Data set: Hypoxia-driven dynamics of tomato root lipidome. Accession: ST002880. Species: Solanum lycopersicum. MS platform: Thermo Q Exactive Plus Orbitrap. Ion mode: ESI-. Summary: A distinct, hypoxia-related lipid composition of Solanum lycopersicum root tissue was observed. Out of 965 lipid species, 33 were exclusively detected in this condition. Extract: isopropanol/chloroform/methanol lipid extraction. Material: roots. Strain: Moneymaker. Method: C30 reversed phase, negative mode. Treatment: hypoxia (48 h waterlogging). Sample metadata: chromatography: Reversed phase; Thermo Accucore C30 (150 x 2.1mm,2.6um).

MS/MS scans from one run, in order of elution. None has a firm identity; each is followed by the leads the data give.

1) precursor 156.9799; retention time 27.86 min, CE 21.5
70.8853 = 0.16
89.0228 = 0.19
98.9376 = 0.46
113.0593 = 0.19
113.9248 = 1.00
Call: Likely inorganic or metal-containing ion. The spectrum may be mixed.

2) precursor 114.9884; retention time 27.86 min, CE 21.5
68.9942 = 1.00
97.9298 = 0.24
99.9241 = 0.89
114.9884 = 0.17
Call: Likely inorganic or metal-containing ion. This scan alone may not settle the call. The spectrum may be mixed.

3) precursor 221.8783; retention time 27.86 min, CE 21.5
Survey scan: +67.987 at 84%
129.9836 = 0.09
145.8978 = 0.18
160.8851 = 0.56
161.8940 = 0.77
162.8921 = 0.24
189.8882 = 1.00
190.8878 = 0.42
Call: Likely inorganic or metal-containing ion.

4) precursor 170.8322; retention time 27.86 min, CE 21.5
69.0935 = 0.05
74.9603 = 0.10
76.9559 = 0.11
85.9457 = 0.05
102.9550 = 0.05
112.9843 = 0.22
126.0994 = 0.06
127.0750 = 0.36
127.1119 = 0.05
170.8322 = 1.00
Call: Likely inorganic or metal-containing ion. The spectrum may be mixed.

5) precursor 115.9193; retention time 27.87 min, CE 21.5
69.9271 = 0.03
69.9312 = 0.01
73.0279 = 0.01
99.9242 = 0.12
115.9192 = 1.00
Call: Likely inorganic or metal-containing ion. This scan alone may not settle the call.

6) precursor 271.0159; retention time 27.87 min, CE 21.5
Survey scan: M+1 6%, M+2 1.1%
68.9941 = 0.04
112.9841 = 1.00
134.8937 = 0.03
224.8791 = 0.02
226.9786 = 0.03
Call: Likely inorganic or metal-containing ion.

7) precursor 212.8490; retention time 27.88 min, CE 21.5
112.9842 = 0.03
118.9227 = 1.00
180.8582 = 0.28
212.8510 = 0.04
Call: Likely inorganic or metal-containing ion. The spectrum may be mixed.

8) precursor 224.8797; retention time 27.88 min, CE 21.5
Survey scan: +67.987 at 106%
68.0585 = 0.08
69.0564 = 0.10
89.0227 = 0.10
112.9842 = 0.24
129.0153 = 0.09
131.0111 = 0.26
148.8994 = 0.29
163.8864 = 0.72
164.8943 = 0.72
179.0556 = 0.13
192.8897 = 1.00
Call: Likely inorganic or metal-containing ion.

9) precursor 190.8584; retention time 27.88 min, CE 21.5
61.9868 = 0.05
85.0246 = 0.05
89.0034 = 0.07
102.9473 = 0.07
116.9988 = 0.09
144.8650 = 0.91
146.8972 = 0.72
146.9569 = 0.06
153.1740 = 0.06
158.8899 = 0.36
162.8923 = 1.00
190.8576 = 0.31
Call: Likely inorganic or metal-containing ion. The spectrum may be mixed.

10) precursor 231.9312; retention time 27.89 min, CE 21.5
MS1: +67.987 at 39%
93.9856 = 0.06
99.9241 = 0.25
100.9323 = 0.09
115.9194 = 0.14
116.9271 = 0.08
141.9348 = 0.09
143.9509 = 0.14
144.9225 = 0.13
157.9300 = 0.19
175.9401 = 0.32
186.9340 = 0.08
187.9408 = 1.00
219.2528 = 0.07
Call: Likely inorganic or metal-containing ion.

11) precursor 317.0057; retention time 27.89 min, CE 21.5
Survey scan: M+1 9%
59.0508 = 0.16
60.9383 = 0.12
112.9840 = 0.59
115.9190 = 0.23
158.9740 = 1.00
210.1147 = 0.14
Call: Likely inorganic or metal-containing ion.

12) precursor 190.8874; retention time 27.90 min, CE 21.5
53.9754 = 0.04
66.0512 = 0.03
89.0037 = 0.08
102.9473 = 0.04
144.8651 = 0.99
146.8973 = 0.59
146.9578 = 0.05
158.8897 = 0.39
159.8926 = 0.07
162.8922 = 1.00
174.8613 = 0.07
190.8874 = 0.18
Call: Likely inorganic or metal-containing ion. The spectrum may be mixed.

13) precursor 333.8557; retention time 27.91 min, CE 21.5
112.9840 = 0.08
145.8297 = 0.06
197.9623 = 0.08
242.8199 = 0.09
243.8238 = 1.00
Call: Likely inorganic or metal-containing ion. This scan alone may not settle the call.

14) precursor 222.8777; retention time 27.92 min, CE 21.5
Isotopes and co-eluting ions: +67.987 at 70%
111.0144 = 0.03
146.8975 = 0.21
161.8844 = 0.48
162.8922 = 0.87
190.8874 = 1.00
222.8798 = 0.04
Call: Likely inorganic or metal-containing ion.

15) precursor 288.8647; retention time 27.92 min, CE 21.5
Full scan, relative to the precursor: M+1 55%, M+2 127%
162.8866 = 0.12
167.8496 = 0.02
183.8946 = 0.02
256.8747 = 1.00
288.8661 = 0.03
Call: Likely inorganic or metal-containing ion. This scan alone may not settle the call.

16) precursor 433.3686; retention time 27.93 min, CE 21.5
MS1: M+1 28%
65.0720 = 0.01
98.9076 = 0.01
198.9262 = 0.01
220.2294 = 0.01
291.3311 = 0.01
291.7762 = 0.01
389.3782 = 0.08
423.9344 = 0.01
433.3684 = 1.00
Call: Composition C28H49O3-; not identified further.

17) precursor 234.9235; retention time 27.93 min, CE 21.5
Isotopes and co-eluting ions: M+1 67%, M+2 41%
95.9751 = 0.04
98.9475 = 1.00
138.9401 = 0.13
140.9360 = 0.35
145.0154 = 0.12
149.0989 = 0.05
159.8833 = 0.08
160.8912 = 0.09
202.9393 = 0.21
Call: Likely inorganic or metal-containing ion.

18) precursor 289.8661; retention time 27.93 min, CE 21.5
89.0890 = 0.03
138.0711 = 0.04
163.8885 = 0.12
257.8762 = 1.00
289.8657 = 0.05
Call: Likely inorganic or metal-containing ion.

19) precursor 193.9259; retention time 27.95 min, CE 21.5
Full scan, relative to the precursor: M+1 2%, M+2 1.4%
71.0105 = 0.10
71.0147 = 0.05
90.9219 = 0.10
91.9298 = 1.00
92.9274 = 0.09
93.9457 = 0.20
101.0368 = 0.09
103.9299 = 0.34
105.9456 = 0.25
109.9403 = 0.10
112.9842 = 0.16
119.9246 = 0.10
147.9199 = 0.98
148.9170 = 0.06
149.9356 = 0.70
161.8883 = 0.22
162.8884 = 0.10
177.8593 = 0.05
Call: Likely inorganic or metal-containing ion.

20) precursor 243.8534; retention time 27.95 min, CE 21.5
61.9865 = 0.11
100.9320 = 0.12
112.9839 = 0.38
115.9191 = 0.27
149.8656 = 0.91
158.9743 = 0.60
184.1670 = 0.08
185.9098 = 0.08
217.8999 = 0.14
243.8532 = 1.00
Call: Likely inorganic or metal-containing ion.

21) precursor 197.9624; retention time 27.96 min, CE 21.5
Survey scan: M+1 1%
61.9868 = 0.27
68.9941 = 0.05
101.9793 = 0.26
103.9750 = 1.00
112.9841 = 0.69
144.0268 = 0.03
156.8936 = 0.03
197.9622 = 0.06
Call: Likely inorganic or metal-containing ion.

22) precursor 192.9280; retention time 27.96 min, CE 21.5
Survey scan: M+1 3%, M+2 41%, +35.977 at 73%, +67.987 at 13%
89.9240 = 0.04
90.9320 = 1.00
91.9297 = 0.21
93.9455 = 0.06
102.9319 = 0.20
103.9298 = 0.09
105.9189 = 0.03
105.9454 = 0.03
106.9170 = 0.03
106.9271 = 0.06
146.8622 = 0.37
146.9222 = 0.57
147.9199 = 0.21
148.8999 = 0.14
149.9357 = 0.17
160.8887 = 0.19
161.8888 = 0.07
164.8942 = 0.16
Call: Likely inorganic or metal-containing ion.

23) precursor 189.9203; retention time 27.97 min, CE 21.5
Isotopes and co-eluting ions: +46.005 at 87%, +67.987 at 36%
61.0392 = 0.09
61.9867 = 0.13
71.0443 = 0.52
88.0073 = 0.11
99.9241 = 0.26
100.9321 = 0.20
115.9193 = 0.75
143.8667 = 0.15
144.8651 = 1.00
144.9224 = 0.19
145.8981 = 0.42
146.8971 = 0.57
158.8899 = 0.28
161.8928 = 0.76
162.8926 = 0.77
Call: Likely inorganic or metal-containing ion.

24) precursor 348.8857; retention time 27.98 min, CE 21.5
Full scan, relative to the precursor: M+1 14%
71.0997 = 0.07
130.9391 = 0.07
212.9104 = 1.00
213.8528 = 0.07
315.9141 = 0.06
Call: Likely inorganic or metal-containing ion.

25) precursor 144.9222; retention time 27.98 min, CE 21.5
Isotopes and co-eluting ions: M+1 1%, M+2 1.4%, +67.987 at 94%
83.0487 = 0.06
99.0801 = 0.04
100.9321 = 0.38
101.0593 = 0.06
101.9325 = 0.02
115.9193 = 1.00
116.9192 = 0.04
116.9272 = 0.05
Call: Likely inorganic or metal-containing ion.
